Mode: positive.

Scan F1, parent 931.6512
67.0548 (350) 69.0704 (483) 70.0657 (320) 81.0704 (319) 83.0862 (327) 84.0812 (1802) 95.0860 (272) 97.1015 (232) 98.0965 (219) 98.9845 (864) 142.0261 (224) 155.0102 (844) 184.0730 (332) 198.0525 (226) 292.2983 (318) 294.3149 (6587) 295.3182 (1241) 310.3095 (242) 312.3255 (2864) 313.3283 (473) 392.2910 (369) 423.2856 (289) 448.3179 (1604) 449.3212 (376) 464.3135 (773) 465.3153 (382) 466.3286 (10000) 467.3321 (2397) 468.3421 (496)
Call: Ion formula probably C46H97N2O12P2+. Eluted at 185 s.
Peak formulas, by exact mass: 69.0704 C5H9+; 84.0812 C5H10N+; 98.9845 H4O4P+; 155.0102 C3H8O5P+; 294.3149 C20H40N+; 312.3255 C20H42NO+; 448.3179 C23H47NO5P+; 464.3135 C23H47NO6P+; 466.3286 C23H49NO6P+

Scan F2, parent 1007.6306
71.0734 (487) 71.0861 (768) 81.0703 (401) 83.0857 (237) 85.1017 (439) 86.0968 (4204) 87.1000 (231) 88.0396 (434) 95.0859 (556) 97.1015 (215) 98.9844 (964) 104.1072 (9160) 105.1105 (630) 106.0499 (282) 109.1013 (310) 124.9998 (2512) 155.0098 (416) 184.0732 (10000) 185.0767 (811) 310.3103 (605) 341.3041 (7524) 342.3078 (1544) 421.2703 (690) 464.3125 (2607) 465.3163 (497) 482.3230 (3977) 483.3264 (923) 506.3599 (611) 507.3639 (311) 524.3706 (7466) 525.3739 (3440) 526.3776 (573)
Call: Small ions: 104.1072 C5H14NO+, 95.0859 C7H11+, 86.0968 C5H12N+, 71.0861 C5H11+. Often a marker: 104.1072 (choline); isomers are possible. Eluted at 185 s.

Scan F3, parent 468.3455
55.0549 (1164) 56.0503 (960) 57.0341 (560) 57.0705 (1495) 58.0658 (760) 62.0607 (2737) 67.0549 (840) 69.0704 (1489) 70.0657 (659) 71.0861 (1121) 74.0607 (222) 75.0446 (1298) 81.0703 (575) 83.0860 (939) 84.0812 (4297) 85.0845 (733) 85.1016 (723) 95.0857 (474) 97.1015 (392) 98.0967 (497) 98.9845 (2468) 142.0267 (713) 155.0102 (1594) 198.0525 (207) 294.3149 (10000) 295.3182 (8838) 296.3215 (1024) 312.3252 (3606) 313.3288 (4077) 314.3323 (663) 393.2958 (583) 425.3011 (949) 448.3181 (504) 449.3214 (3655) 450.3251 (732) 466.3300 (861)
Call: Probably LPE O-18:0, C23H50NO6P, as [M+H]+. Eluted at 184 s.
Peak formulas, by exact mass: 55.0549 C4H7+; 56.0503 C3H6N+; 57.0341 C3H5O+; 57.0705 C4H9+; 58.0658 C3H8N+; 62.0607 C2H8NO+; 67.0549 C5H7+; 69.0704 C5H9+; 70.0657 C4H8N+; 71.0861 C5H11+; 75.0446 C3H7O2+; 81.0703 C6H9+; 83.0860 C6H11+; 84.0812 C5H10N+; 85.1016 C6H13+; 95.0857 C7H11+; 98.0967 C6H12N+; 98.9845 H4O4P+; 142.0267 C2H9NO4P+; 155.0102 C3H8O5P+; 294.3149 C20H40N+

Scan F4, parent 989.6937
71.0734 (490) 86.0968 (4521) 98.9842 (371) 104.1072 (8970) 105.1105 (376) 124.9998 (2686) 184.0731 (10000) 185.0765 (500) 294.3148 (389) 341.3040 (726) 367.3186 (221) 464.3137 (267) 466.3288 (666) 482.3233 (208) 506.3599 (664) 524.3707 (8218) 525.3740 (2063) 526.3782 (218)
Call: Small ions: 104.1072 C5H14NO+, 86.0968 C5H12N+. Often a marker: 104.1072 (choline); isomers are possible. Eluted at 184 s.

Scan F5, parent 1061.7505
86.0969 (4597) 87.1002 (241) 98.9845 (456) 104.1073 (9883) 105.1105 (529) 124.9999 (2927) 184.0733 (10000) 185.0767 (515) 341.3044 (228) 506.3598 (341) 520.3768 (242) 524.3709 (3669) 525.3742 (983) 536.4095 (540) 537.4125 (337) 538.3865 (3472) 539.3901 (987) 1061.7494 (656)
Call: Small ions: 104.1073 C5H14NO+, 86.0969 C5H12N+. Often a marker: 104.1073 (choline); isomers are possible. Eluted at 187 s.

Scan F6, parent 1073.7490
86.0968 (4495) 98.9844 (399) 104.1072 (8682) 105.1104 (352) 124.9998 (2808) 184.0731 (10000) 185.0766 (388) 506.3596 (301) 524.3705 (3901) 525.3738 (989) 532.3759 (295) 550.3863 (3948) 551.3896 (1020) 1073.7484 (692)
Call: Small ions: 104.1072 C5H14NO+, 86.0968 C5H12N+. Often a marker: 104.1072 (choline); isomers are possible. Eluted at 184 s.

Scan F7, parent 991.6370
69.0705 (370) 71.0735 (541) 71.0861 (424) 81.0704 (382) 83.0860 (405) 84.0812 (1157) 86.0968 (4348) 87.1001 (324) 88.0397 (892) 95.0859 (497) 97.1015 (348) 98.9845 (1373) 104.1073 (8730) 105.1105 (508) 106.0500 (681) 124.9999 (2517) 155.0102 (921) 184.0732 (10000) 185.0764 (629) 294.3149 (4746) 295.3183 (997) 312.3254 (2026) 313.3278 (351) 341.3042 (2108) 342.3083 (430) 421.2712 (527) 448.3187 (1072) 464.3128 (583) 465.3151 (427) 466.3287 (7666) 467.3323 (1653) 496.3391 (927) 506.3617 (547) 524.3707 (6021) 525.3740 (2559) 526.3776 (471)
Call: Small ions: 106.0500 C3H8NO3+, 104.1073 C5H14NO+, 88.0397 C3H6NO2+, 86.0968 C5H12N+, 84.0812 C5H10N+. Often a marker: 104.1073 (choline); isomers are possible. Eluted at 186 s.

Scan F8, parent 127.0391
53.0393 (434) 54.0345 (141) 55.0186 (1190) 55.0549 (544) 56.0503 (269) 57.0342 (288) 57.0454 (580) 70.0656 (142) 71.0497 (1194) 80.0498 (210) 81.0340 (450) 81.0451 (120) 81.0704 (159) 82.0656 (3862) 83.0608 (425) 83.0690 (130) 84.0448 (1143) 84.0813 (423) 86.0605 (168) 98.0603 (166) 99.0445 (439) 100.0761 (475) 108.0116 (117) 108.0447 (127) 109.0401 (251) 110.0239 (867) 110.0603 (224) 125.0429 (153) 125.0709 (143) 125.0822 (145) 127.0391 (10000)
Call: Neutral losses: CO to 99.0445, CH2O2 to 81.0340, C2H2O3 to 53.0393. Small ions: 99.0445 C5H7O2+, 81.0340 C5H5O+, 71.0497 C4H7O+, 57.0454 C2H5N2+, 57.0342 C3H5O+, 55.0549 C4H7+, 55.0186 C3H3O+, 53.0393 C4H5+. Eluted at 187 s.

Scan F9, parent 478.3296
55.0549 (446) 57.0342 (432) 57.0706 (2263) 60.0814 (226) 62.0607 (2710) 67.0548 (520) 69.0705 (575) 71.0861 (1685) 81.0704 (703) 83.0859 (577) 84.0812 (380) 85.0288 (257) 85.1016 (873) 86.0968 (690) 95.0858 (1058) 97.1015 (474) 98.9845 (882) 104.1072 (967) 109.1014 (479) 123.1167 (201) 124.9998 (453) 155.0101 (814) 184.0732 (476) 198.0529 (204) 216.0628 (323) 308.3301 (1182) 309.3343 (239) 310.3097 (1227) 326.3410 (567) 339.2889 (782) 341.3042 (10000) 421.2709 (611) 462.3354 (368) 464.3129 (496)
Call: Ion formula probably C24H49NO6P+. Eluted at 187 s.
Peak formulas, by exact mass: 55.0549 C4H7+; 57.0342 C3H5O+; 57.0706 C4H9+; 62.0607 C2H8NO+; 67.0548 C5H7+; 69.0705 C5H9+; 71.0861 C5H11+; 81.0704 C6H9+; 83.0859 C6H11+; 85.1016 C6H13+; 86.0968 C5H12N+; 95.0858 C7H11+; 97.1015 C7H13+; 98.9845 H4O4P+; 104.1072 C5H14NO+; 109.1014 C8H13+; 124.9998 C2H6O4P+; 155.0101 C3H8O5P+; 184.0732 C5H15NO4P+; 310.3097 C20H40NO+; 326.3410 C21H44NO+; 339.2889 C21H39O3+; 341.3042 C21H41O3+; 421.2709 C21H42O6P+ loss of C3H7N; 464.3129 C23H47NO6P+ loss of CH2

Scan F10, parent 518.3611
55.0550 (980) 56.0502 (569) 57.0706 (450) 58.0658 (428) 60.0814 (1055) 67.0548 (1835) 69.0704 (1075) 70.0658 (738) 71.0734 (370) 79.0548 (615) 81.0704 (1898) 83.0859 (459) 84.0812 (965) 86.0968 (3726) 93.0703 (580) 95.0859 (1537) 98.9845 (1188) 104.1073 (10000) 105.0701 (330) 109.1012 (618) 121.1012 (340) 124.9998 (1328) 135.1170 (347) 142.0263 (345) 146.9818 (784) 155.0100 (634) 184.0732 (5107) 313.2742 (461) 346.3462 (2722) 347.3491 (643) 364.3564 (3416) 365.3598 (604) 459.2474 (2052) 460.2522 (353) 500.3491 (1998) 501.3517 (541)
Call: Tentatively the lipid LPC O-19:3 (C27H52NO6P, [M+H]+). Eluted at 187 s.
Peak formulas, by exact mass: 55.0550 C4H7+; 56.0502 C3H6N+; 57.0706 C4H9+; 58.0658 C3H8N+; 60.0814 C3H10N+; 67.0548 C5H7+; 69.0704 C5H9+; 70.0658 C4H8N+; 79.0548 C6H7+; 81.0704 C6H9+; 83.0859 C6H11+; 84.0812 C5H10N+; 86.0968 C5H12N+; 93.0703 C7H9+; 95.0859 C7H11+; 98.9845 H4O4P+; 104.1073 C5H14NO+; 109.1012 C8H13+; 124.9998 C2H6O4P+; 155.0100 C3H8O5P+; 184.0732 C5H15NO4P+; 313.2742 C19H37O3+; 346.3462 C24H44N+; 500.3491 C27H51NO5P+ loss of H2O

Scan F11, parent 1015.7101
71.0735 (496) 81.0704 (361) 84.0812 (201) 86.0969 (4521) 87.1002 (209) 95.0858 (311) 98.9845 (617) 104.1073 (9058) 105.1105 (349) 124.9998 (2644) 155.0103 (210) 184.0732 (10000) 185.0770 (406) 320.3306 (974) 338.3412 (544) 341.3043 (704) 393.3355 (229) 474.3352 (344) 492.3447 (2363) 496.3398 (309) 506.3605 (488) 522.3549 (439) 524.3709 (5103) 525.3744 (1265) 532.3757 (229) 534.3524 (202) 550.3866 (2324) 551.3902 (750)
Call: Small ions: 104.1073 C5H14NO+, 86.0969 C5H12N+. Often a marker: 104.1073 (choline); isomers are possible. Eluted at 186 s.

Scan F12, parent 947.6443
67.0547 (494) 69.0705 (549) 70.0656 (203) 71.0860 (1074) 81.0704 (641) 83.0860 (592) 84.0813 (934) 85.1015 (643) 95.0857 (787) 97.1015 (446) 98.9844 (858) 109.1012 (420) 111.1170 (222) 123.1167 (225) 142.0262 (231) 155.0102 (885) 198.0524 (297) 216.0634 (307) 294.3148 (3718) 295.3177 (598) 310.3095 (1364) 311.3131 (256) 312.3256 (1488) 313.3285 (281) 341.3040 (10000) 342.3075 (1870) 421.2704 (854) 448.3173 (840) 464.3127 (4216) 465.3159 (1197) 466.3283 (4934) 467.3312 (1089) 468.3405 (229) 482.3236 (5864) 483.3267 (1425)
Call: Small ions: 95.0857 C7H11+, 85.1015 C6H13+, 84.0813 C5H10N+, 83.0860 C6H11+, 81.0704 C6H9+, 71.0860 C5H11+, 69.0705 C5H9+. Eluted at 184 s.

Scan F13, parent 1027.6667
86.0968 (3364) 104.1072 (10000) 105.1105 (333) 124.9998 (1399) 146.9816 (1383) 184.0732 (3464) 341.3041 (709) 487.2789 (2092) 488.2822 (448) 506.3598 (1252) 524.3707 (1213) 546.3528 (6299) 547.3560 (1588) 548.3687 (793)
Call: Small ions: 104.1072 C5H14NO+, 86.0968 C5H12N+. Often a marker: 104.1072 (choline); isomers are possible. Eluted at 183 s.

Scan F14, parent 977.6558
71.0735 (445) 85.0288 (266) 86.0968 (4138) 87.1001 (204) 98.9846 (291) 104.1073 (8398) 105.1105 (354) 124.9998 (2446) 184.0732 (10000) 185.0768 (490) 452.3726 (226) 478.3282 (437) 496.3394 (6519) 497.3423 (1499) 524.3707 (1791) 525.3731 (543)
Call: Small ions: 104.1073 C5H14NO+, 86.0968 C5H12N+. Often a marker: 104.1073 (choline); isomers are possible. Eluted at 182 s.

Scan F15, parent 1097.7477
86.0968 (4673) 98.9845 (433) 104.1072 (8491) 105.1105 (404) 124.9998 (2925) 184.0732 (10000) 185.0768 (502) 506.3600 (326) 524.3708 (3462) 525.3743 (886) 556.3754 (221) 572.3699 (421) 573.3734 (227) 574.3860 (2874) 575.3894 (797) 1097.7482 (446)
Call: Ion formula probably C54H112N2NaO14P2+. Eluted at 183 s.
Peak formulas, by exact mass: 86.0968 C5H12N+; 104.1072 C5H14NO+; 1097.7482 precursor

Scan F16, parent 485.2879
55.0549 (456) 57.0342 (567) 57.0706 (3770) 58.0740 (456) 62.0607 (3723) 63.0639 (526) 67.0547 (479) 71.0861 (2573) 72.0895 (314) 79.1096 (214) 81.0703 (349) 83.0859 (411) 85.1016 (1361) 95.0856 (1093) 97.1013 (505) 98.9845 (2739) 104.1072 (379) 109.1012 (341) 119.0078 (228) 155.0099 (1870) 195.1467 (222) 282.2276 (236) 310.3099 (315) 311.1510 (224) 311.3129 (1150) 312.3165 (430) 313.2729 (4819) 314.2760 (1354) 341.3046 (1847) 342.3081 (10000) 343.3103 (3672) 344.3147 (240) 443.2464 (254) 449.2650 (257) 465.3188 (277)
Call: Composition C22H46O9P+; not identified further. Eluted at 187 s.

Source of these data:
Organism or sample type: Mus musculus
Instrument: Q Exactive Plus
Treatment: benznidazole
Health: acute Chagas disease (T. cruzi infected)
Intestine segment position: C
Material: large intestine tissue
Time: 10 days of treatment
Title: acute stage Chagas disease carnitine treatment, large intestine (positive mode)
